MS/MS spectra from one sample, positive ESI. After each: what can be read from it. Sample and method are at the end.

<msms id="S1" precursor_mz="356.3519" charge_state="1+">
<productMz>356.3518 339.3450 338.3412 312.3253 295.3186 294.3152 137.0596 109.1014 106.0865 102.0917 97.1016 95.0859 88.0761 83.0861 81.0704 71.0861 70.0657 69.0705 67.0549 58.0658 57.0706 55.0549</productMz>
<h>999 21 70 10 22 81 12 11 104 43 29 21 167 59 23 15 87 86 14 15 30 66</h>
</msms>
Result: Tentatively n-oleyldiethanolamine, CCCCCCCCC=CCCCCCCCCN(CCO)CCO or a related isomer (C22H45NO2, [M+H]+). Retention 9.3 min.
Possible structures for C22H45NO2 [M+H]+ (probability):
- 0.69 n-oleyldiethanolamine, CCCCCCCCC=CCCCCCCCCN(CCO)CCO
- 0.31 none of these

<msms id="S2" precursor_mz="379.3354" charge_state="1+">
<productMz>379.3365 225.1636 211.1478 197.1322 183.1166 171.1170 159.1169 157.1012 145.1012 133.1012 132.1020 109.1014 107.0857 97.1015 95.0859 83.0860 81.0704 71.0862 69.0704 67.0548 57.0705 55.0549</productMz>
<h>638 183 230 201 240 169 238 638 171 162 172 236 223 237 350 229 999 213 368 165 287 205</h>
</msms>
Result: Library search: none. No formula scored well. Low-mass fragments fit 157.1012 C12H13+, 109.1014 C8H13+, 97.1015 C7H13+, 95.0859 C7H11+, 81.0704 C6H9+. Retention 9.3 min.

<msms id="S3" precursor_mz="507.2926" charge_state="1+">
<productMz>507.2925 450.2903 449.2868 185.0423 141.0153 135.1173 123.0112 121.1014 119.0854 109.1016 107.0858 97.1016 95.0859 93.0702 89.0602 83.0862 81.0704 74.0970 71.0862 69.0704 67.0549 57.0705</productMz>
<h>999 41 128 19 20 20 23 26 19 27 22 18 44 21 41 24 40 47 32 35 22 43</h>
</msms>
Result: Main product ions: 449.2868 C24H42NaO6+, 95.0859 C7H11+, 57.0705 C4H9+. Tentative composition C26H44NaO8+. Retention 9.4 min.

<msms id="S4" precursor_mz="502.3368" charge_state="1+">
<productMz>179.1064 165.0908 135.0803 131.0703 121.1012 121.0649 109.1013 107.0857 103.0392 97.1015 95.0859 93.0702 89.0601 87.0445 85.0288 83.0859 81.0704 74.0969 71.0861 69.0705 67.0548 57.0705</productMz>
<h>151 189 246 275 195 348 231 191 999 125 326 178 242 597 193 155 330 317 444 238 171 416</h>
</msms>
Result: Fragment formulas: 121.0649 C8H9O+, 103.0392 C4H7O3+, 87.0445 C4H7O2+, 81.0704 C6H9+, 71.0861 C5H11+, 57.0705 C4H9+. Tentative composition C26H48NO8+. Retention 9.4 min.

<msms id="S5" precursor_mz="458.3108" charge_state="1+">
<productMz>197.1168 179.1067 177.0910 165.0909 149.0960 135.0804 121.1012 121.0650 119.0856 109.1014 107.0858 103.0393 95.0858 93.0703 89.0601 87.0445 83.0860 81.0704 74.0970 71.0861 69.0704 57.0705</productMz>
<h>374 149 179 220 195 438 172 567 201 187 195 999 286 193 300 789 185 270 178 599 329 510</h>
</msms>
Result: Peaks explained: 103.0393 C4H7O3+, 87.0445 C4H7O2+, 71.0861 C5H11+. C24H44NO7+; most likely C24H40O7 as [M+NH4]+. No structure assigned. Retention 9.4 min.
Possible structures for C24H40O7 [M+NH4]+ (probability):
- 0.09 CC(C)(C)CC(C)(C)c1ccc(OCCOCCOCCOCCOCC(=O)O)cc1 (in silico)
- 0.07 CCCCCC(C)(C)c1ccc(OCCOCCOCCOCCOCC(=O)O)cc1
- 0.84 none of these

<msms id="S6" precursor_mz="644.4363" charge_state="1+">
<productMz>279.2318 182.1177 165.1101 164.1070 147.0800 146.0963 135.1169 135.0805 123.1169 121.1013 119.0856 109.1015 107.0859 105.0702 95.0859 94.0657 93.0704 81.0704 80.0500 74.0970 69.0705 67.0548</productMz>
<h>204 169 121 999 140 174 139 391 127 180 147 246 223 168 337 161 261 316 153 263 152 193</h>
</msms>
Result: Tentative composition C34H62NO10+. Another ion of the same compound would help confirm this. Retention 9.4 min.

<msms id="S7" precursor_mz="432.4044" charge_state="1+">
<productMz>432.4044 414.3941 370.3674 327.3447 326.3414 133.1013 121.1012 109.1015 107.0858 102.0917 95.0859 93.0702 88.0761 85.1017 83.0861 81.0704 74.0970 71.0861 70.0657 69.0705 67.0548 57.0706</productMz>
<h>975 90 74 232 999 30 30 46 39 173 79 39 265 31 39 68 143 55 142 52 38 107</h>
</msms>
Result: Fragments: 326.3414 C21H44NO+, 88.0761 C4H10NO+. Tentative composition C25H54NO4+. Retention 9.4 min.

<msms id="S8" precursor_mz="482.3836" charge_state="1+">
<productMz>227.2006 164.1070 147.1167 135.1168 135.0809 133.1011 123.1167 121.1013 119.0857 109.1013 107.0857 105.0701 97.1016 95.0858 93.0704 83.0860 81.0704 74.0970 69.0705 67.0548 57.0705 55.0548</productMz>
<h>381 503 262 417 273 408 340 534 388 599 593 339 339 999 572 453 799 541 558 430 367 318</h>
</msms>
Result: Tentative composition C28H52NO5+. Another ion of the same compound would help confirm this. Retention 9.4 min.

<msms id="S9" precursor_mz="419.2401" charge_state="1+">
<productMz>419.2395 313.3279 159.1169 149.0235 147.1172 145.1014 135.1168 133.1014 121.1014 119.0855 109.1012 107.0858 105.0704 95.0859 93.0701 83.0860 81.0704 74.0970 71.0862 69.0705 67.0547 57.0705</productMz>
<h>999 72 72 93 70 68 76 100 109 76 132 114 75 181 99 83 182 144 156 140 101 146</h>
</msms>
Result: Main product ions: 95.0859 C7H11+, 81.0704 C6H9+. Tentative composition C22H36NaO6+. Retention 9.4 min.

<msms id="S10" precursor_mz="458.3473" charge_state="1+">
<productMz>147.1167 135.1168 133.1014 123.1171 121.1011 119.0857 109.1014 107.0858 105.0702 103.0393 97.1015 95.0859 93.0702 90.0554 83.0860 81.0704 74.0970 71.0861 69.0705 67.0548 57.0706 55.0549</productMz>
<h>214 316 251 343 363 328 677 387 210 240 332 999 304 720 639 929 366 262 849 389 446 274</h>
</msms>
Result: Main product ions: 95.0859 C7H11+, 81.0704 C6H9+. Tentative composition C25H48NO6+. Retention 9.4 min.

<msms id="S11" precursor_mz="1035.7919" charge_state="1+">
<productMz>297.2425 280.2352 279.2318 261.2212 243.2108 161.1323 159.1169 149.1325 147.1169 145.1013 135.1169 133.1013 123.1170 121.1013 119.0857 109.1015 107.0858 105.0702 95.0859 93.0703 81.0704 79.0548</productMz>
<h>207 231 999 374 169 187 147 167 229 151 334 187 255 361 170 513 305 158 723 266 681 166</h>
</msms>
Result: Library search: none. No formula scored well. Low-mass fragments fit 161.1323 C12H17+, 109.1015 C8H13+, 107.0858 C8H11+, 95.0859 C7H11+, 93.0703 C7H9+. Retention 9.4 min.

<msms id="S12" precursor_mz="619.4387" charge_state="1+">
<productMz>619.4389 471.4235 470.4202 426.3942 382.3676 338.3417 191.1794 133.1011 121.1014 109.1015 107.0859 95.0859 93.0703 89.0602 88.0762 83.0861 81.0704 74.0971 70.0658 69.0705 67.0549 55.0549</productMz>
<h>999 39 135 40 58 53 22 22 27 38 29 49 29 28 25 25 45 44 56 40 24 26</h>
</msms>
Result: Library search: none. No formula scored well. Low-mass fragments fit 109.1015 C8H13+, 107.0859 C8H11+, 95.0859 C7H11+, 93.0703 C7H9+, 81.0704 C6H9+. Retention 9.4 min.

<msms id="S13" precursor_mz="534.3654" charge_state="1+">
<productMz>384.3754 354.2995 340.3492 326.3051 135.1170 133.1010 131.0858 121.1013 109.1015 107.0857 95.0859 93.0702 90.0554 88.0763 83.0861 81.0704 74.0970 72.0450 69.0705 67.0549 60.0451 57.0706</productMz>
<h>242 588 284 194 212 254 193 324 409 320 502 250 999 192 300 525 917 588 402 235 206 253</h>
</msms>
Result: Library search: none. No formula scored well. Low-mass fragments fit 109.1015 C8H13+, 107.0857 C8H11+, 95.0859 C7H11+, 90.0554 C3H8NO2+, 81.0704 C6H9+. Retention 9.4 min.

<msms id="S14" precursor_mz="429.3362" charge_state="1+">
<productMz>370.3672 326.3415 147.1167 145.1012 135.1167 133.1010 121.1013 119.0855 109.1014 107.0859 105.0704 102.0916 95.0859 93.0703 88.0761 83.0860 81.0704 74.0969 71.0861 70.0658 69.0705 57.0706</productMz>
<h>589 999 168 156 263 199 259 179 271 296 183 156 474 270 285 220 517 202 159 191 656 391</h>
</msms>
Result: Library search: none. No formula scored well. Low-mass fragments fit 109.1014 C8H13+, 107.0859 C8H11+, 95.0859 C7H11+, 88.0761 C4H10NO+, 81.0704 C6H9+. Retention 9.4 min.

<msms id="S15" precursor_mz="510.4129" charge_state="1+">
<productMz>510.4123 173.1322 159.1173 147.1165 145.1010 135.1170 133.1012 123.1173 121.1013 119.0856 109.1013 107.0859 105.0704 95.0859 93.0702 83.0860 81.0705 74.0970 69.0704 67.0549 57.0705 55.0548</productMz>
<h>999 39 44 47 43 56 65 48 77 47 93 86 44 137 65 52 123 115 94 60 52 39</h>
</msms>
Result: C28H57NNaO5+; most likely C28H57NO5 as [M+Na]+. No structure assigned. Another ion of the same compound would help confirm this. Retention 9.4 min.

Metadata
Source given for the study: environmental samples
Mass spectrometer: Q Exactive HF
Study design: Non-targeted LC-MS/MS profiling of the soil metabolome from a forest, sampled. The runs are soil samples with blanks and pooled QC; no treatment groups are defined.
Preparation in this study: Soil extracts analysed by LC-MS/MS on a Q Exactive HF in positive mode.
Method: positive mode LC-MS/MS, Q Exactive HF
Material: forest soil
Setting: forest
Project: Tuebingen Forest Soil Meta-Metabolome
Keywords: Soil, Meta-Metabolome
